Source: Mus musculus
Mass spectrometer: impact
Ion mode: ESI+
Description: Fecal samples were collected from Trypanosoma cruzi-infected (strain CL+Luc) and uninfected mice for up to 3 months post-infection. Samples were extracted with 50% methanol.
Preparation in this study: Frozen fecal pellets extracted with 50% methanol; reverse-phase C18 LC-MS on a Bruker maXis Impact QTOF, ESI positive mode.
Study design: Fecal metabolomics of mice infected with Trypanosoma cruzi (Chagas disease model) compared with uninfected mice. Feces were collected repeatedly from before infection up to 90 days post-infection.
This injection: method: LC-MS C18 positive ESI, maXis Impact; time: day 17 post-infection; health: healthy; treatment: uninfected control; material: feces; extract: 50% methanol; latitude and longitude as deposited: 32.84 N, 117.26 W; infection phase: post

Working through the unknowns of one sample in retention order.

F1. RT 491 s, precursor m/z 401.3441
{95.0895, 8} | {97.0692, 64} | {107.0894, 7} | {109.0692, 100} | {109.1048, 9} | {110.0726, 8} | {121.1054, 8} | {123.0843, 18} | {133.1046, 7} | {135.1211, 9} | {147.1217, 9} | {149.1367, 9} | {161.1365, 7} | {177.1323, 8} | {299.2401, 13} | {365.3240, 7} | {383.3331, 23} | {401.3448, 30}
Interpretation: Likely formula C27H44O2 ([M+H]+, ion C27H45O2+). Much of the strong signal is not assigned to this ion.

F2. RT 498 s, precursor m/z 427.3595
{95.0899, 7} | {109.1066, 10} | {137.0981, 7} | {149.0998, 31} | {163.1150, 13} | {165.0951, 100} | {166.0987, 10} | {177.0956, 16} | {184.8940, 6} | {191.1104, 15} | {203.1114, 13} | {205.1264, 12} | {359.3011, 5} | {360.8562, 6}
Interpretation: Composition C29H47O2+; not identified further. This scan alone may not settle the call. Much of the strong signal is not assigned to this ion.

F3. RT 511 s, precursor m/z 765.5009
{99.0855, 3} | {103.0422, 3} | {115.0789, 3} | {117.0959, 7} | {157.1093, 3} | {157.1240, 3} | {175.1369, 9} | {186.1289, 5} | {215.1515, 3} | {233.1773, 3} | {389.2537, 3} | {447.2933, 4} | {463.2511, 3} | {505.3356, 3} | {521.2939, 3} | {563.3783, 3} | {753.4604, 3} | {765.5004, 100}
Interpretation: No formula scored well. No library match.

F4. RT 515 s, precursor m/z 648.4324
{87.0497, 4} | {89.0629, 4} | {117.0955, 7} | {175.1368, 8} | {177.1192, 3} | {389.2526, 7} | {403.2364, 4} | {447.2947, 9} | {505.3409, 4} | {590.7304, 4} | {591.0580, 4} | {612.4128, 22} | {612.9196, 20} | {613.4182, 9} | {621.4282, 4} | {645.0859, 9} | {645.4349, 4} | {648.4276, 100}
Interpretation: Neutral losses: 2 H2O to 612.4128. No formula scored well. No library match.

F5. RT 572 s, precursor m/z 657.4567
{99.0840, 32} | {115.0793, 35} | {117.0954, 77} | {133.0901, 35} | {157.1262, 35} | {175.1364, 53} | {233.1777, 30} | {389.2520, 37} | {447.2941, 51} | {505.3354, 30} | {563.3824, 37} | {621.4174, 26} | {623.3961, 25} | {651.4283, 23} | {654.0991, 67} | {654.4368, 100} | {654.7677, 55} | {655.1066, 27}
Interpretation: Tentative composition C34H66NaO10+. The call may need more than this one scan. Much of the strong signal is not assigned to this ion.

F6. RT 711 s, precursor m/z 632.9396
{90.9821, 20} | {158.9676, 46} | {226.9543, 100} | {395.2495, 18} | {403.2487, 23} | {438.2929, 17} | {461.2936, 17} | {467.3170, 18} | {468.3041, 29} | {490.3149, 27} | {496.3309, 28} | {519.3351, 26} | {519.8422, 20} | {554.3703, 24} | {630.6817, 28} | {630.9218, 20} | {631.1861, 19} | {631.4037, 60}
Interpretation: Reads as inorganic or metal-containing ion. This scan alone may not settle the call.

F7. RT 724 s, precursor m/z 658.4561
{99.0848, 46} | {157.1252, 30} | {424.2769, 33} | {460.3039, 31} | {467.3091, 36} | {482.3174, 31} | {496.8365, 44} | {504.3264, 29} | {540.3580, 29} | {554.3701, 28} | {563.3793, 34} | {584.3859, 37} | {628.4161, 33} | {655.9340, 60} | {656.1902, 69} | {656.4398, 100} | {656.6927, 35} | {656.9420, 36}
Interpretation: Tentative composition C35H64NO10+.
